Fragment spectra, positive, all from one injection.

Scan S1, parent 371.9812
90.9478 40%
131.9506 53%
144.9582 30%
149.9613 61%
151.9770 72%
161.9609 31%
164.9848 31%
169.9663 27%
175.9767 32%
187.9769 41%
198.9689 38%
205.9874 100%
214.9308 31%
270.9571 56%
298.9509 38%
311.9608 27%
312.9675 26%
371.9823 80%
Likely inorganic or metal-containing ion. Confidence 0.80. Retention time: 4.9 min.

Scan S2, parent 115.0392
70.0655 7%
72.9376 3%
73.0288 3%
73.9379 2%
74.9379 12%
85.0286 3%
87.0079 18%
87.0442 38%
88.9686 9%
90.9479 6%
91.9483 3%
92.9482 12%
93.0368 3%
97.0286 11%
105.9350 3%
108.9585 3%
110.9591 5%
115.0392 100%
Mass differences fit H2O to 97.0286, CO to 87.0442, C2H4 to 87.0079. Fragments with one fitting formula: 97.0286 C5H5O2+, 87.0442 C4H7O2+, 87.0079 C3H3O3+, 85.0286 C4H5O2+, 73.0288 C3H5O2+. Retention time: 4.6 min.

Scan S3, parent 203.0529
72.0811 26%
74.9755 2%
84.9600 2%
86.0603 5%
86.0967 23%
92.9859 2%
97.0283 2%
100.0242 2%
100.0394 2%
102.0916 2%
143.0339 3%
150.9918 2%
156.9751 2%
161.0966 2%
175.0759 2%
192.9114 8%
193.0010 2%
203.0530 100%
Fragments with one fitting formula: 100.0394 C4H6NO2+. Retention time: 4.7 min.

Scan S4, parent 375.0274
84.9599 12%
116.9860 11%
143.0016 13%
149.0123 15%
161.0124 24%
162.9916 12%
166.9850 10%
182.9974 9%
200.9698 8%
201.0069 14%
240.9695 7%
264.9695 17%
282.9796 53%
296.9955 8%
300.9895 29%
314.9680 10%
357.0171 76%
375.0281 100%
Likely metal adduct ion. Confidence 0.81. Retention time: 4.9 min.

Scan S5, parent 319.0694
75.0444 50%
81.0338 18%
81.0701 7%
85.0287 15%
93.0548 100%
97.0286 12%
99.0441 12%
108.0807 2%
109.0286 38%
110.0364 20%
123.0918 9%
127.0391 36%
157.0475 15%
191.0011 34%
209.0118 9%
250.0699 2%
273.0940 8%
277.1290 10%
Tentatively O=S(=O)(O)CC1OC(OCC(O)CO)C(O)C(O)C1O or a related isomer (C9H18O10S, [M+H]+). Likely class: Glycerolipids. Confidence 0.52. Retention time: 5.0 min.
Structure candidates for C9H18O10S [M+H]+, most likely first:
  O=S(=O)(O)CC1OC(OCC(O)CO)C(O)C(O)C1O 52%
  O=S(=O)(O)CC1OC(OC(CO)CO)C(O)C(O)C1O 14%
  none of these 34%
Fragment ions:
  75.0444 C3H7O2+
  81.0338 C5H5O+
  81.0701 C6H9+
  85.0287 C4H5O2+
  93.0548 C3H9O3+
  97.0286 C5H5O2+
  99.0441 C5H7O2+
  109.0286 C6H5O2+
  110.0364 C6H6O2+•
  127.0391 C6H7O3+
  191.0011 C6H7O5S+
  209.0118 C6H9O6S+

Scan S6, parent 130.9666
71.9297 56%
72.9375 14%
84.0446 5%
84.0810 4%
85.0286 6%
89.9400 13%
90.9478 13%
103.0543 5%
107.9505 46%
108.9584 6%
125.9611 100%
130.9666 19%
Likely inorganic or metal-containing ion. Confidence 0.80. Retention time: 4.6 min.

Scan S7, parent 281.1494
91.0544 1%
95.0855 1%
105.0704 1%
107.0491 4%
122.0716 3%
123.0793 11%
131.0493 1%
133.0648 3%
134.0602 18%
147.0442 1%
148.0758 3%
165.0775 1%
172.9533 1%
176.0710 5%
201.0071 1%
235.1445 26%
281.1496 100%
Best ion formula, uncertain: C14H21N2O4+. Confidence 0.90. Retention time: 5.1 min.
Structure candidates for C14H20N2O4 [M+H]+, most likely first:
  CCC(C)C(N=Cc1c(CO)cnc(C)c1O)C(=O)O 17%
  Val-Tyr, CC(C)C(N)C(=O)NC(Cc1ccc(O)cc1)C(=O)O 3%
  none of these 80%
Fragment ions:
  107.0491 C7H7O+
  133.0648 C9H9O+
  134.0602 C8H8NO+
  148.0758 C9H10NO+
  176.0710 C10H10NO2+
  235.1445 C13H19N2O2+
  281.1496 C14H21N2O4+ precursor

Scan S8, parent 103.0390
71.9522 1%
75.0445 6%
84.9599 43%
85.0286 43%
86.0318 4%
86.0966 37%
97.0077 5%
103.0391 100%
Mass differences fit H2O to 85.0286, CO to 75.0445. Fragments with one fitting formula: 85.0286 C4H5O2+, 75.0445 C3H7O2+. Retention time: 5.2 min.

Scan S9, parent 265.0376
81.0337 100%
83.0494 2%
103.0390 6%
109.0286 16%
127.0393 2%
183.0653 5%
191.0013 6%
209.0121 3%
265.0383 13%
Best ion formula, uncertain: C9H13O7S+. Confidence 0.66. Retention time: 5.0 min.
Fragment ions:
  81.0337 C5H5O+
  103.0390 C4H7O3+
  109.0286 C6H5O2+
  183.0653 C9H11O4+
  191.0013 C6H7O5S+
  265.0383 C9H13O7S+ precursor

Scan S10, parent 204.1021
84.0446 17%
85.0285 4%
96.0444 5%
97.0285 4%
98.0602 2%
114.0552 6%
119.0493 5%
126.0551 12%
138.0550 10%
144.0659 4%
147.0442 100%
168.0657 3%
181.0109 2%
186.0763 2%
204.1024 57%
Tentatively N-cyclopropyl-3-(4-hydroxyphenyl)prop-2-enamide, O=C(C=Cc1ccc(O)cc1)NC1CC1 or a related isomer (C12H13NO2, [M+H]+). Confidence 0.51. Retention time: 5.0 min.
Structure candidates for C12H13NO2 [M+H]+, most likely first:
  N-cyclopropyl-3-(4-hydroxyphenyl)prop-2-enamide, O=C(C=Cc1ccc(O)cc1)NC1CC1 42%
  3-(4-hydroxyphenyl)-N-prop-2-enylprop-2-enamide, C=CCNC(=O)C=Cc1ccc(O)cc1 23%
  none of these 35%
Fragment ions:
  84.0446 C4H6NO+
  96.0444 C5H6NO+
  114.0552 C5H8NO2+
  119.0493 C8H7O+
  126.0551 C6H8NO2+
  138.0550 C7H8NO2+
  147.0442 C9H7O2+
  204.1024 C12H14NO2+ precursor

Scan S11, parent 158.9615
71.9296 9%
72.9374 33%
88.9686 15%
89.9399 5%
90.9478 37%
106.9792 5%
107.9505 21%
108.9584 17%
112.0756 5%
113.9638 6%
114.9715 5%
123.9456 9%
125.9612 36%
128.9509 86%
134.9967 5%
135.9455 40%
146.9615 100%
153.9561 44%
Likely inorganic or metal-containing ion. Confidence 0.80. Retention time: 5.0 min.

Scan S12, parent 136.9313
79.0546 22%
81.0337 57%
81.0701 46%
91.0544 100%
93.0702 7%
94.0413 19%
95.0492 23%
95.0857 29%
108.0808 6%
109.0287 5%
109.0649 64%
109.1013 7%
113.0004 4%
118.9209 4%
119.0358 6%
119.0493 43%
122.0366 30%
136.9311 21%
Unknown. Retention time: 5.3 min.

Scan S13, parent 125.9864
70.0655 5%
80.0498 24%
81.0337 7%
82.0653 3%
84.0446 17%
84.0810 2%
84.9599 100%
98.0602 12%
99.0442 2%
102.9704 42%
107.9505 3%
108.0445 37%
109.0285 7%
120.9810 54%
Likely calcium adduct ion: CaC3H4NO2+. Confidence 0.65. Retention time: 5.3 min.

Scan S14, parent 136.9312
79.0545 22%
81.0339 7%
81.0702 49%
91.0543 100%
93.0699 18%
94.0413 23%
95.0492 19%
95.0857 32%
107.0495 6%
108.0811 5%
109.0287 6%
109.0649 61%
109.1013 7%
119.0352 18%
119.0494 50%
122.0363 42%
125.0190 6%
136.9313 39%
Unknown. Retention time: 4.9 min.

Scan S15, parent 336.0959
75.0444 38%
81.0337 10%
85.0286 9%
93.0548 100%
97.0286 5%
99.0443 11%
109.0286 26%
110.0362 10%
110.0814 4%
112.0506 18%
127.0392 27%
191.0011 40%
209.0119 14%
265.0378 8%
Tentatively O=S(=O)(O)CC1OC(OCC(O)CO)C(O)C(O)C1O or a related isomer (C9H18O10S, [M+NH4]+). Likely class: Glycerolipids. Confidence 0.68. Retention time: 4.9 min.
Structure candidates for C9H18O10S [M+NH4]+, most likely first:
  O=S(=O)(O)CC1OC(OCC(O)CO)C(O)C(O)C1O 68%
  O=S(=O)(O)CC1OC(OC(CO)CO)C(O)C(O)C1O 9%
  none of these 23%
Fragment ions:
  75.0444 C3H7O2+
  81.0337 C5H5O+
  85.0286 C4H5O2+
  93.0548 C3H9O3+
  97.0286 C5H5O2+
  99.0443 C5H7O2+
  109.0286 C6H5O2+
  127.0392 C6H7O3+
  191.0011 C6H7O5S+
  209.0119 C6H9O6S+
  265.0378 C9H13O7S+

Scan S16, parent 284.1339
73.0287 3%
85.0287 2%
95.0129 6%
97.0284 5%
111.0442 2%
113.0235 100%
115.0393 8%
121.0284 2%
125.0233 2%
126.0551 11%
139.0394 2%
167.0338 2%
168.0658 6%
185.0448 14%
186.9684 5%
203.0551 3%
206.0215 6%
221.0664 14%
Best ion formula, uncertain: C10H22NO8+. Another ion of the same compound would help confirm this. Confidence 0.76. Retention time: 5.3 min.
Fragment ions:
  95.0129 C5H3O2+
  97.0284 C5H5O2+
  113.0235 C5H5O3+
  115.0393 C5H7O3+
  168.0658 C8H10NO3+
  185.0448 C8H9O5+
  221.0664 C8H13O7+

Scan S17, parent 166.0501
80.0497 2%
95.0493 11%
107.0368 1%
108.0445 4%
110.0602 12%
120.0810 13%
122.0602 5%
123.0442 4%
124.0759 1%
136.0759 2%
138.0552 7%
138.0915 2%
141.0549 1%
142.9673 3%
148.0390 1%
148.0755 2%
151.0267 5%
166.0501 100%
Likely formula C8H7NO3 ([M+H]+, ion C8H8NO3+). Confidence 0.87. Retention time: 5.2 min.
Structure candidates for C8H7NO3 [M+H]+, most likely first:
  Coixol, COc1ccc2nc(O)oc2c1 45%
  5-methoxy-3H-1,3-benzoxazol-2-one, COc1ccc2oc(=O)[nH]c2c1 11%
  none of these 44%
Fragment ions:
  80.0497 C5H6N+
  95.0493 C6H7O+
  107.0368 C6H5NO+•
  108.0445 C6H6NO+
  110.0602 C6H8NO+
  122.0602 C7H8NO+
  123.0442 C7H7O2+
  138.0552 C7H8NO2+
  148.0390 C8H6NO2+
  151.0267 C7H5NO3+•
  166.0501 C8H8NO3+ precursor

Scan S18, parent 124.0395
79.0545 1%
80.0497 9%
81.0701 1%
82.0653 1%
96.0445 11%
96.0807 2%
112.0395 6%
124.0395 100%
Likely formula C6H5NO2 ([M+H]+, ion C6H6NO2+). Confidence 0.78. Retention time: 4.9 min.
Fragment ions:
  80.0497 C5H6N+
  96.0445 C5H6NO+
  124.0395 C6H6NO2+ precursor

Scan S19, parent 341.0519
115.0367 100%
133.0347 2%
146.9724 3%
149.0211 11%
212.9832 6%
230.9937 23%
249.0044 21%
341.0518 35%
Likely O=S(=O)(O)CC1OC(OCC(O)CO)C(O)C(O)C1O or a close isomer (C9H18O10S, [M+Na]+). Confidence 0.71. Retention time: 5.1 min.
Structure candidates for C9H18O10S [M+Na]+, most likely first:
  O=S(=O)(O)CC1OC(OCC(O)CO)C(O)C(O)C1O 71%
  O=S(=O)(O)CC1OC(OC(CO)CO)C(O)C(O)C1O 13%
  none of these 16%
Fragment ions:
  115.0367 C3H8NaO3+
  249.0044 C6H10NaO7S+
  341.0518 C9H18NaO10S+ precursor

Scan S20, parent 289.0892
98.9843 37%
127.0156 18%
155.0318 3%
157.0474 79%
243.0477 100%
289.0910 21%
Likely formula C10H18O8 ([M+Na]+, ion C10H18NaO8+). Confidence 0.77. Retention time: 5.2 min.
Fragment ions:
  157.0474 C5H10NaO4+
  243.0477 C8H12NaO7+
  289.0910 C10H18NaO8+ precursor

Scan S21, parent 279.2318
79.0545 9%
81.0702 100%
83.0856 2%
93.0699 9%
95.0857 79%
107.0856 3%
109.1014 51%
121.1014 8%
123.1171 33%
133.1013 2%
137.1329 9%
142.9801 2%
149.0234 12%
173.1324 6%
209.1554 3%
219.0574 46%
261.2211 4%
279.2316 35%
Composition C18H31O2+; not identified further. Confidence 1.00. Retention time: 5.2 min.
Fragment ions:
  79.0545 C6H7+
  81.0702 C6H9+
  93.0699 C7H9+
  95.0857 C7H11+
  109.1014 C8H13+
  121.1014 C9H13+
  123.1171 C9H15+
  137.1329 C10H17+
  279.2316 C18H31O2+ precursor

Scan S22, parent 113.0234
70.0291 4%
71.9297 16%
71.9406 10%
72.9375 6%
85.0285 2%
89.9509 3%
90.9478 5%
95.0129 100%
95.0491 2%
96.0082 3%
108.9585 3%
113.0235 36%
Tentatively 2-Furoic acid, O=C(O)c1ccco1 or a related isomer (C5H4O3, [M+H]+). Confidence 0.53. Retention time: 5.2 min.
Structure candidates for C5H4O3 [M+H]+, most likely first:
  2-Furoic acid, O=C(O)c1ccco1 42%
  3-Furoic acid, O=C(O)c1ccoc1 3%
  none of these 55%
Fragment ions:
  95.0129 C5H3O2+
  113.0235 C5H5O3+ precursor

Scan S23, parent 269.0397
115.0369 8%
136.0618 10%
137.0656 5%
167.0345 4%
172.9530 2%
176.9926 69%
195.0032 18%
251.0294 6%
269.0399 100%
[M+Na]+ of C6H15O8P; best candidate, uncertain: glycero-3-phospho-(1'-glycerol), O=P(O)(OCC(O)CO)OCC(O)CO. Confidence 0.50. Retention time: 5.0 min.
Structure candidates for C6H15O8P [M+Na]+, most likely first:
  glycero-3-phospho-(1'-glycerol), O=P(O)(OCC(O)CO)OCC(O)CO 50%
  bis(1,3-dihydroxypropan-2-yl) hydrogen phosphate, O=P(O)(OC(CO)CO)OC(CO)CO 7%
  O=P(O)(OCC(O)CO)OC(CO)CO 4%
  none of these 39%
Fragment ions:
  115.0369 C3H8NaO3+
  176.9926 C3H7NaO5P+
  195.0032 C3H9NaO6P+
  251.0294 C6H13NaO7P+
  269.0399 C6H15NaO8P+ precursor

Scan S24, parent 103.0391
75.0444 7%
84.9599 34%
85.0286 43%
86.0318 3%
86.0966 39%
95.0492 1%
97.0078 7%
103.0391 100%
Mass differences fit H2O to 85.0286, CO to 75.0444. Fragments with one fitting formula: 85.0286 C4H5O2+, 75.0444 C3H7O2+. Retention time: 4.8 min.

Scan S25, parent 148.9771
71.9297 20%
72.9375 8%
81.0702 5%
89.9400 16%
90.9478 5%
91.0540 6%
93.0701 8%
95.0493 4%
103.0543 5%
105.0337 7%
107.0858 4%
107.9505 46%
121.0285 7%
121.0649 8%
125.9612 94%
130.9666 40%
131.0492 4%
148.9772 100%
Likely iron adduct ion: FeC2H7NO3+. Confidence 0.97. Retention time: 5.0 min.

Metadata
Organism listed for the study: Solanum lycopersicum
Mass spectrometer: Q Exactive
Study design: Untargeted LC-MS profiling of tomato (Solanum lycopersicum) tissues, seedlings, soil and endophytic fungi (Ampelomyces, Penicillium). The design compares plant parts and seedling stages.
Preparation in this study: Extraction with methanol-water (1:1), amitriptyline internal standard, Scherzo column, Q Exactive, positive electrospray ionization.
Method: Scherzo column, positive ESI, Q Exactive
Extract: methanol-water (1:1)
Material: soil
Data set: Tomato Endophyte Positive Mode
Keywords: Tomato, Endophyte
